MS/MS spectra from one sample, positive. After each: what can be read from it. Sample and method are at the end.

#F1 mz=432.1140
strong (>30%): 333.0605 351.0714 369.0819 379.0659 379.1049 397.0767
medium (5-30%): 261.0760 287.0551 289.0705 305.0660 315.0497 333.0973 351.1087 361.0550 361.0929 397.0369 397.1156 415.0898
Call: C17H22NO12+; most likely C17H18O12 as [M+NH4]+. No structure assigned. Confidence 0.89. It comes off at 75 s.
Peak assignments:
  415.0898 C17H19O12+ loss of NH3
  397.0767 C17H17O11+ loss of H2O + NH3
  379.0659 C17H15O10+ loss of 2 H2O + NH3
  369.0819 C16H17O10+ loss of CH5NO2
  361.0550 C17H13O9+ loss of H9NO3
  351.0714 C16H15O9+ loss of CH7NO3
  333.0605 C16H13O8+ loss of CH9NO4
  315.0497 C16H11O7+
  305.0660 C15H13O7+
  289.0705 C15H13O6+
  287.0551 C15H11O6+
  261.0760 C14H13O5+

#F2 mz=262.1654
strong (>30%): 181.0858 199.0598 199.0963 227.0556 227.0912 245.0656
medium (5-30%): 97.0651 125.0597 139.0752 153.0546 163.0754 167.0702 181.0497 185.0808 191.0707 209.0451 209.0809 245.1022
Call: C12H24NO5+; most likely C12H20O5 as [M+NH4]+. No structure assigned. This scan alone may not settle the call. Confidence 0.77. It comes off at 133 s.
Peak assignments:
  199.0963 C10H15O4+ loss of C2H9NO
  185.0808 C9H13O4+ loss of C3H11NO
  181.0858 C10H13O3+ loss of C2H11NO2
  167.0702 C9H11O3+ loss of C3H13NO2
  163.0754 C10H11O2+ loss of C2H13NO3
  139.0752 C8H11O2+
  125.0597 C7H9O2+
  97.0651 C6H9O+

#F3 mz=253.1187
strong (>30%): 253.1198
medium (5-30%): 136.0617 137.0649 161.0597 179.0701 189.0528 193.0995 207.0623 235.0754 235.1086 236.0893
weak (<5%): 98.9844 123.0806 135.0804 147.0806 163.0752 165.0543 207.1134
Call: Best ion formula, uncertain: C12H17N2O4+. It comes off at 76 s.

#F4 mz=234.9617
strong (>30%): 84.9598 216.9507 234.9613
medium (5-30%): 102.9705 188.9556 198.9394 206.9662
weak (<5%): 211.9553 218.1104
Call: Likely inorganic or metal-containing ion. Confidence 0.80. It comes off at 43 s.

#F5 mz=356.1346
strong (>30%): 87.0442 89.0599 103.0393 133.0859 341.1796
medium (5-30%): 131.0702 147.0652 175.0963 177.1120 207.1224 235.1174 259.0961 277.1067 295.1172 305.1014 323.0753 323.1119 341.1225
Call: C16H22NO8+; most likely C16H18O8 as [M+NH4]+. No structure assigned. Confidence 0.84. It comes off at 184 s.
Ranked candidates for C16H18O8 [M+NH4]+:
  0.16 COCc1cc(O)c(O)c(O)c1-c1c(COC)cc(O)c(O)c1O
  0.84 none of these
Peak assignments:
  295.1172 C15H19O6+ loss of CH3NO2
  277.1067 C15H17O5+ loss of CH5NO3
  259.0961 C15H15O4+ loss of CH7NO4
  235.1174 C10H19O6+
  177.1120 C8H17O4+
  175.0963 C8H15O4+
  147.0652 C6H11O4+
  133.0859 C6H13O3+
  131.0702 C6H11O3+
  103.0393 C4H7O3+
  89.0599 C4H9O2+
  87.0442 C4H7O2+

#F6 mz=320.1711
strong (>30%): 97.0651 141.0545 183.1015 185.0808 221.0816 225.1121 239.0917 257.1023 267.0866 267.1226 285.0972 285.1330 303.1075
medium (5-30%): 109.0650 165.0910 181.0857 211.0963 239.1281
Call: Best ion formula, uncertain: C14H26NO7+. Confidence 0.66. It comes off at 178 s.
Peak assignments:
  285.1330 C14H21O6+ loss of H2O + NH3
  267.1226 C14H19O5+ loss of 2 H2O + NH3
  257.1023 C12H17O6+ loss of C2H9NO
  239.1281 C13H19O4+ loss of CH7NO3
  239.0917 C12H15O5+ loss of C2H11NO2
  225.1121 C12H17O4+ loss of C2H9NO3
  221.0816 C12H13O4+ loss of C2H13NO3
  211.0963 C11H15O4+
  185.0808 C9H13O4+
  183.1015 C10H15O3+
  165.0910 C10H13O2+
  141.0545 C7H9O3+
  109.0650 C7H9O+
  97.0651 C6H9O+

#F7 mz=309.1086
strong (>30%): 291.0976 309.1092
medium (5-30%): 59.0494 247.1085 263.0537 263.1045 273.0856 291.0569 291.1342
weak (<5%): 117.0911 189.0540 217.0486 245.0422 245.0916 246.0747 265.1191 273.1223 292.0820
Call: C14H17N2O6+; most likely C14H16N2O6 as [M+H]+. No structure assigned. Confidence 0.86. It comes off at 72 s.
Peak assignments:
  309.1092 C14H17N2O6+ precursor
  292.0820 C14H14NO6+ loss of NH3
  291.0976 C14H15N2O5+ loss of H2O
  273.0856 C14H13N2O4+ loss of 2 H2O
  265.1191 C13H17N2O4+ loss of CO2
  263.1045 C13H15N2O4+ loss of CH2O2
  263.0537 C13H11O6+ loss of CH6N2
  247.1085 C13H15N2O3+ loss of CH2O3
  246.0747 C13H12NO4+ loss of CH5NO2
  245.0916 C13H13N2O3+ loss of CH2O2 + H2O
  217.0486 C12H9O4+ loss of C2H8N2O2
  189.0540 C11H9O3+
  117.0911 C6H13O2+
  59.0494 C3H7O+

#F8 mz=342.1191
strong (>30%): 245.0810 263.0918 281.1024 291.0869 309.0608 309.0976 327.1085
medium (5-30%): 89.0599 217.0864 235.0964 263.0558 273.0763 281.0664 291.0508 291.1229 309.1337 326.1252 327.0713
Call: Best ion formula, uncertain: C15H20NO8+. It comes off at 161 s.

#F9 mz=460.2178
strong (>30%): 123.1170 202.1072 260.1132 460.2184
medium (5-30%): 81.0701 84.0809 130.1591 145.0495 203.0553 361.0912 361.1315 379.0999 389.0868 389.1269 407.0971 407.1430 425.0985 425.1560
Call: Fragments with one fitting formula: 130.1591 C8H20N+, 123.1170 C9H15+, 84.0809 C5H10N+, 81.0701 C6H9+. Ranked ion formulas (unconfirmed): C21H34NO10+, score 0.18. It comes off at 181 s.

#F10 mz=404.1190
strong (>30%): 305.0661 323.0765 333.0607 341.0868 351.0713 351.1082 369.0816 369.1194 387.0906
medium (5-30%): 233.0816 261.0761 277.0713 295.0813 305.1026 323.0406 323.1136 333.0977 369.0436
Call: C16H22NO11+; most likely C16H18O11 as [M+NH4]+. No structure assigned. Confidence 0.87. It comes off at 140 s.
Peak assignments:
  387.0906 C16H19O11+ loss of NH3
  369.0816 C16H17O10+ loss of H2O + NH3
  351.0713 C16H15O9+ loss of 2 H2O + NH3
  341.0868 C15H17O9+ loss of CH5NO2
  333.0607 C16H13O8+ loss of H9NO3
  323.0765 C15H15O8+ loss of CH7NO3
  323.0406 C14H11O9+ loss of C2H11NO2
  305.0661 C15H13O7+ loss of CH9NO4
  295.0813 C14H15O7+
  277.0713 C14H13O6+
  261.0761 C14H13O5+
  233.0816 C13H13O4+

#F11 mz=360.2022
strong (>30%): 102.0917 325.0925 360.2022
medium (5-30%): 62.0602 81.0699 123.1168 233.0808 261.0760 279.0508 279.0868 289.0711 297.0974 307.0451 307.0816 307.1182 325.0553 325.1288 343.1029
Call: C17H30NO7+; most likely C17H29NO7 as [M+H]+. No structure assigned. Confidence 0.87. It comes off at 151 s.
Peak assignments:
  360.2022 C17H30NO7+ precursor
  123.1168 C9H15+
  102.0917 C5H12NO+
  81.0699 C6H9+
  62.0602 C2H8NO+

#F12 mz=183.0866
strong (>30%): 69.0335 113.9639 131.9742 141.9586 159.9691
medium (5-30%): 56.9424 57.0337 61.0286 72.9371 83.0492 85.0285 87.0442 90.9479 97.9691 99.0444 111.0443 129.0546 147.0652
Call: Likely Mannitol, OCC(O)C(O)C(O)C(O)CO or a close isomer (C6H14O6, [M+H]+). Some main peaks are unassigned, so the spectrum may be mixed. It comes off at 52 s.

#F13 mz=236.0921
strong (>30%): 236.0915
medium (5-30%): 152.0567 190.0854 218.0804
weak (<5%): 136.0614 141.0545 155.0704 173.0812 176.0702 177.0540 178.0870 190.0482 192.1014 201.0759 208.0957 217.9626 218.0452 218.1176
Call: Best ion formula, uncertain: C12H14NO4+. Confidence 0.89. It comes off at 75 s.
Ranked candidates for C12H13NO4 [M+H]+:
  0.10 O=C1C=C2C3C4ON5C3CCC5C2(CC4O)O1
  0.05 5,6-Dimethoxy-1-methyl-1H-indole-2-carboxylic acid, COc1cc2cc(C(=O)O)n(C)c2cc1OC
  0.85 none of these
Peak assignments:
  236.0915 C12H14NO4+ precursor
  218.0804 C12H12NO3+ loss of H2O
  208.0957 C11H14NO3+ loss of CO
  192.1014 C11H14NO2+ loss of CO2
  190.0854 C11H12NO2+ loss of CH2O2
  178.0870 C10H12NO2+ loss of C2H2O2
  177.0540 C10H9O3+ loss of C2H5NO
  176.0702 C10H10NO2+ loss of C2H4O2
  155.0704 C8H11O3+ loss of C4H3NO
  141.0545 C7H9O3+ loss of C5H5NO
  136.0614 C4H10NO4+

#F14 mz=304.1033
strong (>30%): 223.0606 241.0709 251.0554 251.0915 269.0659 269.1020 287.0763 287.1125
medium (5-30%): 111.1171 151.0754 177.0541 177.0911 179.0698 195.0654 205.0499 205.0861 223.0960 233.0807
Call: Precursor loses NH3 to 287.0763, H2O + NH3 to 269.0659. It comes off at 144 s.

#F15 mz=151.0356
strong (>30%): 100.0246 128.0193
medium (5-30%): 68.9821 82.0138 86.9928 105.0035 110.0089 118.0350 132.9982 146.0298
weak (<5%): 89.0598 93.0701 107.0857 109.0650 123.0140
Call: Reads as magnesium adduct ion (MgC5H7N2O2+). Confidence 0.79. It comes off at 42 s.

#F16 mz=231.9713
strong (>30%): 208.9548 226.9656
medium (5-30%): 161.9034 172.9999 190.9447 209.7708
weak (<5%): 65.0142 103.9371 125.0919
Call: Likely inorganic or metal-containing ion. Confidence 0.80. It comes off at 46 s.

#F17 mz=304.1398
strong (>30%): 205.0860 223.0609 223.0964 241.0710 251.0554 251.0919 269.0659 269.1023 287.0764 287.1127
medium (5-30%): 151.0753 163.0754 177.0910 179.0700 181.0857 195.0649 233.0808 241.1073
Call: Best ion formula, uncertain: C13H22NO7+. This scan alone may not settle the call. Confidence 0.73. It comes off at 163 s.
Peak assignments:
  287.1127 C13H19O7+ loss of NH3
  269.1023 C13H17O6+ loss of H2O + NH3
  251.0919 C13H15O5+ loss of 2 H2O + NH3
  241.1073 C12H17O5+ loss of CH5NO2
  241.0710 C11H13O6+ loss of C2H9NO
  233.0808 C13H13O4+ loss of H9NO3
  223.0964 C12H15O4+ loss of CH7NO3
  223.0609 C11H11O5+ loss of C2H11NO2
  205.0860 C12H13O3+ loss of CH9NO4
  195.0649 C10H11O4+
  181.0857 C10H13O3+
  179.0700 C10H11O3+
  177.0910 C11H13O2+
  163.0754 C10H11O2+
  151.0753 C9H11O2+

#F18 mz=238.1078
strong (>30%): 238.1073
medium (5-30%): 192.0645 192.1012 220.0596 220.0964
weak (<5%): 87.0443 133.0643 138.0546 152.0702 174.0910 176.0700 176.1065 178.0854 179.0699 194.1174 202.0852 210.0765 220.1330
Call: C12H16NO4+; most likely C12H15NO4 as [M+H]+. No structure assigned. Confidence 0.84. It comes off at 82 s.
Peak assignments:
  238.1073 C12H16NO4+ precursor
  220.0964 C12H14NO3+ loss of H2O
  210.0765 C10H12NO4+ loss of C2H4
  202.0852 C12H12NO2+ loss of 2 H2O
  194.1174 C11H16NO2+ loss of CO2
  192.1012 C11H14NO2+ loss of CH2O2
  192.0645 C10H10NO3+ loss of C2H6O
  179.0699 C10H11O3+ loss of C2H5NO
  178.0854 C10H12NO2+ loss of C2H4O2
  176.1065 C11H14NO+ loss of CH2O3
  176.0700 C10H10NO2+ loss of C2H6O2
  174.0910 C11H12NO+ loss of CH2O2 + H2O
  152.0702 C8H10NO2+ loss of C4H6O2
  138.0546 C7H8NO2+
  133.0643 C9H9O+
  87.0443 C4H7O2+

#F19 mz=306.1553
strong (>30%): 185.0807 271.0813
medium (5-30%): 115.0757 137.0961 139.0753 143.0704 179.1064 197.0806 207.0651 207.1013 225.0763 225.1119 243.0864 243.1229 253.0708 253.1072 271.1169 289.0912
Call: C13H24NO7+; most likely C13H20O7 as [M+NH4]+. No structure assigned. Confidence 0.75. It comes off at 150 s.
Peak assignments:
  271.1169 C13H19O6+ loss of H2O + NH3
  253.1072 C13H17O5+ loss of 2 H2O + NH3
  243.1229 C12H19O5+ loss of CH5NO2
  243.0864 C11H15O6+ loss of C2H9NO
  225.1119 C12H17O4+ loss of CH7NO3
  225.0763 C11H13O5+ loss of C2H11NO2
  207.1013 C12H15O3+ loss of CH9NO4
  207.0651 C11H11O4+ loss of C2H13NO3
  197.0806 C10H13O4+
  185.0807 C9H13O4+
  179.1064 C11H15O2+
  143.0704 C7H11O3+
  139.0753 C8H11O2+
  137.0961 C9H13O+
  115.0757 C6H11O2+

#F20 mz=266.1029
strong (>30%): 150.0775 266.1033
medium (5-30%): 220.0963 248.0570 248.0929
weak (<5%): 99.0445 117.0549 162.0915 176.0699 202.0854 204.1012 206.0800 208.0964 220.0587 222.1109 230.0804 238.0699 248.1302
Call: Best ion formula, uncertain: C13H16NO5+. It comes off at 68 s.

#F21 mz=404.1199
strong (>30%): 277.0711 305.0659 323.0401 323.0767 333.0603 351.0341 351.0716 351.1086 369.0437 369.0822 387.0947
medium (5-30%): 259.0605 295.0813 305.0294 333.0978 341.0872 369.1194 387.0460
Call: Likely metal adduct ion. Confidence 0.65. It comes off at 73 s.

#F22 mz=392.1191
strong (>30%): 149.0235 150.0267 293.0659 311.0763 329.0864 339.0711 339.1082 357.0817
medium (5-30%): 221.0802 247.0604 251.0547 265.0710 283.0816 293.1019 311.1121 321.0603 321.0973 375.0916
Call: C15H22NO11+; most likely C15H18O11 as [M+NH4]+. No structure assigned. Confidence 0.90. It comes off at 140 s.
Peak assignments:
  375.0916 C15H19O11+ loss of NH3
  357.0817 C15H17O10+ loss of H2O + NH3
  339.0711 C15H15O9+ loss of 2 H2O + NH3
  329.0864 C14H17O9+ loss of CH5NO2
  321.0603 C15H13O8+ loss of H9NO3
  311.0763 C14H15O8+ loss of CH7NO3
  293.0659 C14H13O7+ loss of CH9NO4
  283.0816 C13H15O7+
  265.0710 C13H13O6+
  251.0547 C12H11O6+
  247.0604 C13H11O5+
  221.0802 C12H13O4+
  149.0235 C8H5O3+

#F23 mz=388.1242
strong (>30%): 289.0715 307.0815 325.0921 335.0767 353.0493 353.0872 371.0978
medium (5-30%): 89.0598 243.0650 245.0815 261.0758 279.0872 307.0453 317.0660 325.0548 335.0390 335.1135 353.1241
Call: C16H22NO10+; most likely C16H18O10 as [M+NH4]+. No structure assigned. Confidence 0.88. It comes off at 140 s.
Peak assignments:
  371.0978 C16H19O10+ loss of NH3
  353.0872 C16H17O9+ loss of H2O + NH3
  335.0767 C16H15O8+ loss of 2 H2O + NH3
  325.0921 C15H17O8+ loss of CH5NO2
  325.0548 C14H13O9+ loss of C2H9NO
  317.0660 C16H13O7+ loss of H9NO3
  307.0815 C15H15O7+ loss of CH7NO3
  307.0453 C14H11O8+ loss of C2H11NO2
  289.0715 C15H13O6+ loss of CH9NO4
  279.0872 C14H15O6+
  261.0758 C14H13O5+
  245.0815 C14H13O4+
  243.0650 C14H11O4+
  89.0598 C4H9O2+

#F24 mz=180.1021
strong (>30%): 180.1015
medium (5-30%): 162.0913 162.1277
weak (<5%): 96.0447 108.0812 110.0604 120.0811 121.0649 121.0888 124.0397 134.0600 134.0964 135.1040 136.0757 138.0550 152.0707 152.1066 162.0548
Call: C10H14NO2+; most likely C10H13NO2 as [M+H]+. No structure assigned. Confidence 0.89. It comes off at 69 s.
Peak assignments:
  180.1015 C10H14NO2+ precursor
  162.0913 C10H12NO+ loss of H2O
  152.1066 C9H14NO+ loss of CO
  152.0707 C8H10NO2+ loss of C2H4
  138.0550 C7H8NO2+ loss of C3H6
  136.0757 C8H10NO+ loss of C2H4O
  134.0964 C9H12N+ loss of CH2O2
  134.0600 C8H8NO+ loss of C2H6O
  124.0397 C6H6NO2+ loss of C4H8
  121.0649 C8H9O+ loss of C2H5NO
  120.0811 C8H10N+ loss of C2H4O2
  110.0604 C6H8NO+ loss of C4H6O
  108.0812 C7H10N+ loss of C3H4O2
  96.0447 C5H6NO+ loss of C5H8O

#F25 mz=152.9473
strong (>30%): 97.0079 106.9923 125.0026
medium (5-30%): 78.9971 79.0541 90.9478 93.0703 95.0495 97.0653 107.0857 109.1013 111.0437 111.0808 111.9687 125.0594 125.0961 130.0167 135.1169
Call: No confident match or formula. It comes off at 46 s.

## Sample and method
Organism listed for the study: Cyanobacteria
MS platform: Q Exactive
Preparation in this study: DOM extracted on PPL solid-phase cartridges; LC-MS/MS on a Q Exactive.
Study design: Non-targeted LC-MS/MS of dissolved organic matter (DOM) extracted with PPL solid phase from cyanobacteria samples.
Material: dissolved organic matter PPL extract
Extract: PPL solid phase extraction
Data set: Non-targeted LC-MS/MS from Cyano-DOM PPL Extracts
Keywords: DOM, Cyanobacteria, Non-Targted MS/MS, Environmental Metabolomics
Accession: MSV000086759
